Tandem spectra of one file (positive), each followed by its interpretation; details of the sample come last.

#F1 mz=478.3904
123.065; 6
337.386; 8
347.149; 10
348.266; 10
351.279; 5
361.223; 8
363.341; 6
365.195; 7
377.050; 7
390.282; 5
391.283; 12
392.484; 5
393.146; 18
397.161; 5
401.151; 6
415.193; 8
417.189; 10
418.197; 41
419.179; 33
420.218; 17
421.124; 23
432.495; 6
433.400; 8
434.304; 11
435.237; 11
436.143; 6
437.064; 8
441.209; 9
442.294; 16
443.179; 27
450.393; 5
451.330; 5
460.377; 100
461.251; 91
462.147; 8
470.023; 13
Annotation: Ion formula probably C29H52NO4+. Elutes at 1956 s.

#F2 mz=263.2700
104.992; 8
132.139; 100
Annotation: Ion formula probably C14H35N2O2+. Elutes at 1960 s.
Peak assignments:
m/z 132.139 C7H18NO+

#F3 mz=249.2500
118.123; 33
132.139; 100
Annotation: Unassigned. Elutes at 1963 s.

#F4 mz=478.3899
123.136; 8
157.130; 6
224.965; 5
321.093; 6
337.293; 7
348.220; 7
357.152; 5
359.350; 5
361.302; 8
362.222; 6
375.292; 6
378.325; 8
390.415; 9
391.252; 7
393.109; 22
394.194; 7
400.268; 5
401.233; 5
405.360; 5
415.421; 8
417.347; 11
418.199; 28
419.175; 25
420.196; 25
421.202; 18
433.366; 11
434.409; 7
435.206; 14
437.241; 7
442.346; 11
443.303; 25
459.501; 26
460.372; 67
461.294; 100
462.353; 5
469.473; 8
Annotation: Ion formula probably C29H52NO4+. This scan alone may not settle the call. Elutes at 1965 s.

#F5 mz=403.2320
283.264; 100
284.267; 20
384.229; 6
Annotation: Ion formula probably C20H35O8+. This scan alone may not settle the call. Elutes at 1966 s.

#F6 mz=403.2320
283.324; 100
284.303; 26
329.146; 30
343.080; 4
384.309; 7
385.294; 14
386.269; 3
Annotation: Ion formula probably C20H35O8+. This scan alone may not settle the call. Much of the strong signal is not assigned to this ion. Elutes at 1967 s.

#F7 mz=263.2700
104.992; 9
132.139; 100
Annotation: Ion formula probably C14H35N2O2+. Elutes at 1970 s.
Peak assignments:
m/z 132.139 C7H18NO+

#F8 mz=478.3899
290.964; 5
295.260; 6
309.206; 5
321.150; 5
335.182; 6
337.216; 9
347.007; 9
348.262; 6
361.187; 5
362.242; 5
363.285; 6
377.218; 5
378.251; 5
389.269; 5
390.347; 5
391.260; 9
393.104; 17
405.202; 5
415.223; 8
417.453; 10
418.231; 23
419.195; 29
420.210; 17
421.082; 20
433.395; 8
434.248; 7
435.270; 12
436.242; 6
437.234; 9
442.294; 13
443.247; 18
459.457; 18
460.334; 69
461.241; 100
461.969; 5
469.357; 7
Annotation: Ion formula probably C29H52NO4+. This scan alone may not settle the call. Much of the strong signal is not assigned to this ion. Elutes at 1973 s.

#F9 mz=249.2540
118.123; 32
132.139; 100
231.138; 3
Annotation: Small ions: 132.139 C7H18NO+, 118.123 C6H16NO+. Elutes at 1973 s.

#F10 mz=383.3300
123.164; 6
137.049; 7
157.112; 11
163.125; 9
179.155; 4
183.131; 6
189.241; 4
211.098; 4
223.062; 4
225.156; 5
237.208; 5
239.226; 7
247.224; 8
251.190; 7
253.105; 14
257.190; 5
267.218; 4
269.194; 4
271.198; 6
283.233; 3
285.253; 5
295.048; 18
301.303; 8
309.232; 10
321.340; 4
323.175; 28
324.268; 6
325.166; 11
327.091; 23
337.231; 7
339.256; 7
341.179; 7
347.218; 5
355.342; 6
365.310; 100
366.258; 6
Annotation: Ion formula probably C27H43O+. This scan alone may not settle the call. Elutes at 1976 s.

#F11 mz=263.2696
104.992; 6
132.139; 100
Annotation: Ion formula probably C14H35N2O2+. Elutes at 1977 s.
Peak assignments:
m/z 132.139 C7H18NO+

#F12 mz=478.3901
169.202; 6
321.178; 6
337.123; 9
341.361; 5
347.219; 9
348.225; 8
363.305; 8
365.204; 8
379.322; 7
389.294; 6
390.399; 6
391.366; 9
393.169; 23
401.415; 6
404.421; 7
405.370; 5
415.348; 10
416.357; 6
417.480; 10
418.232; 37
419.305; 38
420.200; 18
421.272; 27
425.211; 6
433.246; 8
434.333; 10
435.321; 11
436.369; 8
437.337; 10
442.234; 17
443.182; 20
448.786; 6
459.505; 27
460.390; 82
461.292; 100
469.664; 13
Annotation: Ion formula probably C29H52NO4+. This scan alone may not settle the call. Elutes at 1981 s.

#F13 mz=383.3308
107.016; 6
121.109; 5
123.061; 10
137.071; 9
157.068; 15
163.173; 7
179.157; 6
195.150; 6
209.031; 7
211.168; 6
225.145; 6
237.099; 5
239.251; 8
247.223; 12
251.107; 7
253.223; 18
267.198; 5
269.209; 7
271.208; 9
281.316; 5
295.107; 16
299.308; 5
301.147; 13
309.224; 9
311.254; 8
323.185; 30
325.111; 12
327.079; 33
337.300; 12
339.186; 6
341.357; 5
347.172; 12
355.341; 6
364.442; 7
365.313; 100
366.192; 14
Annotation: Ion formula probably C27H43O+. This scan alone may not settle the call. Elutes at 1984 s.

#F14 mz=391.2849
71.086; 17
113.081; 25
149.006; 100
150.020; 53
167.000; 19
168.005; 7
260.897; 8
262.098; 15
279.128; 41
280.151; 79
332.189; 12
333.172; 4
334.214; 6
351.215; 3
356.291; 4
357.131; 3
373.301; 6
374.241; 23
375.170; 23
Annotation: Ion formula probably C24H39O4+. Much of the strong signal is not assigned to this ion. Elutes at 1987 s.

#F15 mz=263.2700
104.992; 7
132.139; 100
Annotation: Ion formula probably C14H35N2O2+. Elutes at 1994 s.
Peak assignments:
m/z 132.139 C7H18NO+

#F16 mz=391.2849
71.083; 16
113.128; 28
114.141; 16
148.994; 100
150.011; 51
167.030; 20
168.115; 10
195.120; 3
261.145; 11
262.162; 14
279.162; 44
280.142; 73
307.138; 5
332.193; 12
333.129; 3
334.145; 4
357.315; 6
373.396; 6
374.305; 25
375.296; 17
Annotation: Ion formula probably C24H39O4+. Much of the strong signal is not assigned to this ion. Elutes at 1996 s.

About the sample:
Organism: Homo sapiens
MS platform: LTQ Velos ETD
Method: LC-MS/MS lipidomics, positive mode
Material: blood plasma
Dataset: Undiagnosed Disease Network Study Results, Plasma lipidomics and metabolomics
